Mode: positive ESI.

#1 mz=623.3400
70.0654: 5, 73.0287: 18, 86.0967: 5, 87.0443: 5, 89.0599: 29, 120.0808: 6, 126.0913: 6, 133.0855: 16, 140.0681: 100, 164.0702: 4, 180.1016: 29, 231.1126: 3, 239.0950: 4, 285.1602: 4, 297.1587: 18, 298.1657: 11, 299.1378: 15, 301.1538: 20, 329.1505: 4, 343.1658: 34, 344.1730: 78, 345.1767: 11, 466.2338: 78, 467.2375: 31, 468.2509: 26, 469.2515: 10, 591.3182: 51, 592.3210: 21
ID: Low-mass fragments fit 120.0808 C8H10N+, 89.0599 C4H9O2+, 87.0443 C4H7O2+, 86.0967 C5H12N+, 73.0287 C3H5O2+, 70.0654 C4H8N+. Commonly read as 89.0599 (polyethylene glycol unit), though other structures fit. RT 3.2 min.

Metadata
Species: Rattus norvegicus
Mass spectrometer: Q Exactive
Material: feces
Project: ONR RatStudy
Keywords: Sleep Deprivation
